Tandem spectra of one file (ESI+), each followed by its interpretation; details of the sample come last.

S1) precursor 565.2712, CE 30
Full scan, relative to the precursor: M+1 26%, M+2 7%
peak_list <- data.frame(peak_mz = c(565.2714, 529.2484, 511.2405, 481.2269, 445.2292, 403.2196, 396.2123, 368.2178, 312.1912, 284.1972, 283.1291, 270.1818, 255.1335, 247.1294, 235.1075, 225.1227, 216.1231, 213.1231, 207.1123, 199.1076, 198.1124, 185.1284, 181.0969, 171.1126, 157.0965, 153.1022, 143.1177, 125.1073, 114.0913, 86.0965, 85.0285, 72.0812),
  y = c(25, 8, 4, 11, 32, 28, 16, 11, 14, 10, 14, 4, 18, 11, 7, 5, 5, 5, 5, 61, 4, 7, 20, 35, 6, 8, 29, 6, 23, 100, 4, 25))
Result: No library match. Ranked ion formulas (unconfirmed): C23H41N4O12+, score 0.65. If right, neutral C23H40N4O12, [M+H]+. If C23H41N4O12+: peaks explained: 529.2484 C23H37N4O10+, 511.2405 C23H35N4O9+, 481.2269 C21H37O12+, 403.2196 C17H31N4O7+, 396.2123 C19H30N3O6+, 368.2178 C18H30N3O5+, 312.1912 C15H26N3O4+, 284.1972 C14H26N3O3+, 283.1291 C13H19N2O5+, 270.1818 C13H24N3O3+, 255.1335 C12H19N2O4+, 247.1294 C10H19N2O5+, 235.1075 C12H15N2O3+, 225.1227 C11H17N2O3+, 216.1231 C10H18NO4+, 213.1231 C10H17N2O3+, 207.1123 C11H15N2O2+, 199.1076 C9H15N2O3+, 198.1124 C10H16NO3+, 185.1284 C9H17N2O2+, 181.0969 C9H13N2O2+, 171.1126 C8H15N2O2+, 157.0965 C7H13N2O2+, 153.1022 C8H13N2O+, 143.1177 C7H15N2O+, 125.1073 C7H13N2+, 114.0913 C6H12NO+, 86.0965 C5H12N+, 85.0285 C4H5O2+, 72.0812 C4H10N+. Mass differences fit C6H10O5 to 403.2196. It comes off at 5.6 min.

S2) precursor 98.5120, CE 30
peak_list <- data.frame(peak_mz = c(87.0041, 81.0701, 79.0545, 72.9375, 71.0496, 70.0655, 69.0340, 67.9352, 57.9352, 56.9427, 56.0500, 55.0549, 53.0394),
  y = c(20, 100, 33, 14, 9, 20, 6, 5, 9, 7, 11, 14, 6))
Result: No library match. No formula scored well. It comes off at 5.7 min.

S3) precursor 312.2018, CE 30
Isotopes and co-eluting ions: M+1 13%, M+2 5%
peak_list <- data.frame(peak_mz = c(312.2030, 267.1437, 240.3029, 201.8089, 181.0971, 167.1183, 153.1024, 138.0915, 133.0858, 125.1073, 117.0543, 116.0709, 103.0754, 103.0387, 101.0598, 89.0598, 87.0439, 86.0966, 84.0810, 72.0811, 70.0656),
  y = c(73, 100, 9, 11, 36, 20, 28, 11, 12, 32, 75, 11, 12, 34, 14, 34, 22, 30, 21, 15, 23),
  annotation = c("C13H30NO7+ precursor", "C11H23O7+ (loss of C2H7N)", NA, NA, NA, NA, NA, NA, NA, NA, "C5H9O3+ (loss of C8H21NO4)", NA, "C5H11O2+", "C4H7O3+", "C5H9O2+", "C4H9O2+", "C4H7O2+", NA, NA, NA, NA))
Result: The ion is C13H30NO7+. A better scan would help confirm this. Estimated probability 0.98. It comes off at 5.7 min.

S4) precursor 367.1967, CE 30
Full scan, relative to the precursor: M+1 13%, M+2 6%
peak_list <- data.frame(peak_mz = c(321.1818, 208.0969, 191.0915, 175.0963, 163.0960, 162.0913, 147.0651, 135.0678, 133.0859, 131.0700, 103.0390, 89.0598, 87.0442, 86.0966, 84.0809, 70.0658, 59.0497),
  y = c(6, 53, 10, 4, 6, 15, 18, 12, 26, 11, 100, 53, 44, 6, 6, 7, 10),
  annotation = c(NA, NA, "C8H15O5+ (loss of C8H16O4)", "C8H15O4+ (loss of C8H16O5)", NA, NA, "C6H11O4+", NA, NA, "C6H11O3+", "C4H7O3+", "C4H9O2+", "C4H7O2+", NA, NA, NA, "C3H7O+"))
Result: Ion C16H31O9+, likely [M+H]+ of C16H30O9; structure open. Estimated probability 0.89. It comes off at 5.8 min.
Possible structures for C16H30O9 [M+H]+ (probability): O=C1COCCOCCOCCOCCOCCOCCOCCO1 (in silico) (17%); not listed (83%)

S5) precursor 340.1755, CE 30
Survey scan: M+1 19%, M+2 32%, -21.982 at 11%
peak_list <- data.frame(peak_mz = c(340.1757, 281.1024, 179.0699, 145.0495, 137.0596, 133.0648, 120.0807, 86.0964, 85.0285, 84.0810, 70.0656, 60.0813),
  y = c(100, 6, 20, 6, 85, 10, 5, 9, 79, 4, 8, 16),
  annotation = c("C17H26NO6+ precursor", "C14H17O6+ (loss of C3H9N)", "C10H11O3+ (loss of C7H15NO3)", "C6H9O4+ (loss of C11H17NO2)", "C8H9O2+", "C9H9O+", "C8H10N+", "C5H12N+", "C4H5O2+", "C5H10N+", "C4H8N+", "C3H10N+"))
Result: Ion C17H26NO6+, likely [M+H]+ of C17H25NO6; structure open. Estimated probability 0.83. It comes off at 5.8 min.
Possible structures for C17H25NO6 [M+H]+ (probability): COc1cc(CCC(=O)OC(CC(=O)[O-])C[N+](C)(C)C)ccc1O (in silico) (16%); not listed (84%)

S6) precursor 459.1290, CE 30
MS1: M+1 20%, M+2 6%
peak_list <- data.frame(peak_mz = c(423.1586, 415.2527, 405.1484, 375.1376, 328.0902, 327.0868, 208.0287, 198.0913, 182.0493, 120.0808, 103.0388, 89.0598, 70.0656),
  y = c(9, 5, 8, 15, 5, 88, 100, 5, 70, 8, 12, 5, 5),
  annotation = c(NA, NA, NA, "C13H21N5O8+•", NA, "C11H15N6O4S+ from *n1cnc2c(NC(=O)NC(C(=O)O)C(C)O)nc(SC)nc21", "C7H6N5OS+", NA, "C6H8N5S+", "C8H10N+", "C4H7O3+ from *C(C(=O)O)C(C)O", "C4H9O2+", "C4H8N+"))
Result: Likely CSc1nc(NC(=O)NC(C(=O)O)C(C)O)c2ncn(C3OC(CO)C(O)C3O)c2n1 (C16H22N6O8S, [M+H]+). Class: Purine nucleosides. Estimated probability 0.72. It comes off at 5.8 min.
Possible structures for C16H22N6O8S [M+H]+ (probability): CSc1nc(NC(=O)NC(C(=O)O)C(C)O)c2ncn(C3OC(CO)C(O)C3O)c2n1 (72%); not listed (28%)

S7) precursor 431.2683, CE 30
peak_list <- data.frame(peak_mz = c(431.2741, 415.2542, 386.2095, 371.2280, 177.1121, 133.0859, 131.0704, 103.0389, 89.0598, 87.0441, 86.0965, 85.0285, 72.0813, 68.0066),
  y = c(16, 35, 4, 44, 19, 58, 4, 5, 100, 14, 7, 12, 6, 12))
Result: Ion C18H40NO10+, likely [M+NH4]+ of C18H36O10; structure open. What was isolated is the M+1 isotope of that ion. Estimated probability 0.81. It comes off at 5.9 min.

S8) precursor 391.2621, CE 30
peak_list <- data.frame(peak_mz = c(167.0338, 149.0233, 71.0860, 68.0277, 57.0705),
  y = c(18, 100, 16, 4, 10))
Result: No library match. No formula scored well. Small ions: 71.0860 C5H11+, 57.0705 C4H9+. The spectrum may be mixed. It comes off at 5.9 min.

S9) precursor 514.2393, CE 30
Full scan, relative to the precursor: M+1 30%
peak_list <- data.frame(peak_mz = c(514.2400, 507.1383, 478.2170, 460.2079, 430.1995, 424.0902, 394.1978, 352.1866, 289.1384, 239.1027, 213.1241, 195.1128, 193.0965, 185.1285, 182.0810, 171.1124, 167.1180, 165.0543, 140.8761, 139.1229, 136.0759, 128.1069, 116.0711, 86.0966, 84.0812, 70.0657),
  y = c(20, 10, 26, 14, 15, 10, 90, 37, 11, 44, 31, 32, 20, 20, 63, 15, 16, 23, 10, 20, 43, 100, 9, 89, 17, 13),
  annotation = c("C23H36N3O10+ precursor", NA, "C23H32N3O8+ (loss of 2 H2O)", "C23H30N3O7+ (loss of 3 H2O)", NA, NA, "C19H28N3O6+ (loss of C4H8O4)", "C17H26N3O5+ (loss of C6H10O5)", "C12H21N2O6+", "C11H15N2O4+", "C10H17N2O3+", "C10H15N2O2+", "C10H13N2O2+", "C9H17N2O2+", "C9H12NO3+", "C8H15N2O2+", "C9H15N2O+", "C9H9O3+", NA, "C8H15N2+", "C8H10NO+", "C7H14NO+", "C5H10NO2+", "C5H12N+", "C5H10N+", "C4H8N+"))
Result: Ion C23H36N3O10+, likely [M+H]+ of C23H35N3O10; structure open. Estimated probability 0.79. It comes off at 5.9 min.

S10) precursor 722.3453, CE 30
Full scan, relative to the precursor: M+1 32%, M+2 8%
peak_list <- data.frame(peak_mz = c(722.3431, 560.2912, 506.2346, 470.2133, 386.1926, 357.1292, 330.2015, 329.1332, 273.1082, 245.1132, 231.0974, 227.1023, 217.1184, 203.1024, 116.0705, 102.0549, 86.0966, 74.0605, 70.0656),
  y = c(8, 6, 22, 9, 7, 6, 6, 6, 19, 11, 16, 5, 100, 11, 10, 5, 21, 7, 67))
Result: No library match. No formula scored well. Small ions: 116.0705 C5H10NO2+, 86.0966 C5H12N+, 74.0605 C3H8NO+, 70.0656 C4H8N+. It comes off at 6.0 min.

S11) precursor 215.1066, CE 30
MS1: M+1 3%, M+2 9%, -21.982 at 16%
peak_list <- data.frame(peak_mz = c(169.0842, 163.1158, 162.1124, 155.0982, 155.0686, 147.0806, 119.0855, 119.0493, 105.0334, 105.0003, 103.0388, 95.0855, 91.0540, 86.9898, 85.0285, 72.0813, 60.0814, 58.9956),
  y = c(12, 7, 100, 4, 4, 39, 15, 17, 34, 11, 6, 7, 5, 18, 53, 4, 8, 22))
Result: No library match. No formula scored well. Small ions: 119.0855 C9H11+, 95.0855 C7H11+, 85.0285 C4H5O2+, 60.0814 C3H10N+. It comes off at 6.0 min.

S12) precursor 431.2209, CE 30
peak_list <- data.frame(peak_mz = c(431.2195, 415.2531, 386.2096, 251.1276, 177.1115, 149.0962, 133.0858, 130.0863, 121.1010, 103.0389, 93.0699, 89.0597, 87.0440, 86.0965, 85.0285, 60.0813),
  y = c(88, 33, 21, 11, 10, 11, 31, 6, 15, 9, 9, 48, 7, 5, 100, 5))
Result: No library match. No formula scored well. Small ions: 149.0962 C10H13O+, 130.0863 C6H12NO2+, 121.1010 C9H13+, 103.0389 C4H7O3+, 93.0699 C7H9+, 89.0597 C4H9O2+, 87.0440 C4H7O2+, 85.0285 C4H5O2+, 60.0813 C3H10N+. The spectrum may be mixed. It comes off at 6.0 min.

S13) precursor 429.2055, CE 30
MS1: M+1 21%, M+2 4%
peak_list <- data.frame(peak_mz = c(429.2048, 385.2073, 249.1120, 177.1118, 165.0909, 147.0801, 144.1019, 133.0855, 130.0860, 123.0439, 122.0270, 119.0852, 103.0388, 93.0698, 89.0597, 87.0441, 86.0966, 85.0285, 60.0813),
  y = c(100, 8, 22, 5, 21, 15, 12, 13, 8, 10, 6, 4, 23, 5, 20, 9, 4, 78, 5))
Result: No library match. Ranked ion formulas (unconfirmed): C20H33N2O6S+, score 0.77. If C20H33N2O6S+: main product ions: 249.1120 C14H17O4+, 177.1118 C8H17O4+, 165.0909 C10H13O2+, 147.0801 C10H11O+, 144.1019 C7H14NO2+, 130.0860 C6H12NO2+, 123.0439 C7H7O2+, 122.0270 C3H8NO2S+, 119.0852 C9H11+, 103.0388 C4H7O3+, 93.0698 C7H9+, 89.0597 C4H9O2+, 87.0441 C4H7O2+, 86.0966 C5H12N+, 85.0285 C4H5O2+, 60.0813 C3H10N+. It comes off at 6.0 min.

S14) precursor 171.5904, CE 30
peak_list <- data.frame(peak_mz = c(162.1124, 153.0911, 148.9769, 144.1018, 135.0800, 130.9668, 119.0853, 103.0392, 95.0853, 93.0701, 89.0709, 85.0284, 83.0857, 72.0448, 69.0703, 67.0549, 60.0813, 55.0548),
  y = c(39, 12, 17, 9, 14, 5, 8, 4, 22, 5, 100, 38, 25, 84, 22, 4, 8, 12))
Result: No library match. No formula scored well. The spectrum may be mixed. It comes off at 6.0 min.

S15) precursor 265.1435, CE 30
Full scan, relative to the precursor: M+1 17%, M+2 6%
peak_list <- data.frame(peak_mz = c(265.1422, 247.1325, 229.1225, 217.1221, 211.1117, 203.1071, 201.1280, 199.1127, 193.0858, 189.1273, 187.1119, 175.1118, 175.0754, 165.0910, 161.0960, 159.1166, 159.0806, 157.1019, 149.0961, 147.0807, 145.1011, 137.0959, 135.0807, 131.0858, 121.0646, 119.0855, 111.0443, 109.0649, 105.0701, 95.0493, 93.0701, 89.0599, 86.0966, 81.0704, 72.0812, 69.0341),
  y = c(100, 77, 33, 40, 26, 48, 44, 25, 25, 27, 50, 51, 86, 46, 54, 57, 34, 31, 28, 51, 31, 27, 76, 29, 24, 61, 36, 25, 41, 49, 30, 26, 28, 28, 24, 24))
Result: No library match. No formula scored well. Mass differences fit H2O to 247.1325, 2 H2O to 229.1225, CH2O2 + H2O to 201.1280, C6H10O4 to 119.0855. Small ions: 159.1166 C12H15+, 157.1019 C12H13+, 149.0961 C10H13O+, 145.1011 C11H13+, 137.0959 C9H13O+, 135.0807 C9H11O+, 131.0858 C10H11+, 121.0646 C8H9O+, 119.0855 C9H11+, 111.0443 C6H7O2+, 109.0649 C7H9O+, 105.0701 C8H9+, 95.0493 C6H7O+, 93.0701 C7H9+, 89.0599 C4H9O2+, 86.0966 C5H12N+, 81.0704 C6H9+, 72.0812 C4H10N+, 69.0341 C4H5O+. It comes off at 6.0 min.

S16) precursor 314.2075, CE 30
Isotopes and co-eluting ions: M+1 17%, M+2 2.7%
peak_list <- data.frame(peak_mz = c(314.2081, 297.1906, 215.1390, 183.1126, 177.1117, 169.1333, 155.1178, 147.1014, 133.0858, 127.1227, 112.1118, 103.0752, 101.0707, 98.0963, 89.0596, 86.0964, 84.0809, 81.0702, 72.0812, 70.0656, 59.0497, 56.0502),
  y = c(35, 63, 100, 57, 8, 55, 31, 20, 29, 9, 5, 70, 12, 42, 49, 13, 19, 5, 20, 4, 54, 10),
  annotation = c("C15H28N3O4+ precursor", NA, "C10H19N2O3+ (loss of C5H9NO)", "C9H15N2O2+ (loss of C6H13NO2)", NA, "C9H17N2O+ (loss of C6H11NO3)", "C8H15N2O+ (loss of C7H13NO3)", "C7H15O3+ (loss of C8H13N3O)", NA, "C7H15N2+ (loss of C8H13NO4)", "C7H14N+", "C5H11O2+", "C4H9N2O+", "C6H12N+", NA, "C5H12N+", "C5H10N+", "C6H9+", "C4H10N+", "C4H8N+", "C3H7O+", "C3H6N+"))
Result: Ion formula probably C15H28N3O4+. This spectrum alone may not be enough to confirm it. Estimated probability 0.67. It comes off at 6.0 min.
Possible structures for C15H27N3O4 [M+H]+ (probability): Val-Val-Pro, CC(C)C(N)C(=O)NC(C(=O)N1CCCC1C(=O)O)C(C)C (17%); not listed (83%)

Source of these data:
MS platform: Thermo Scientific Q Exactive Plus
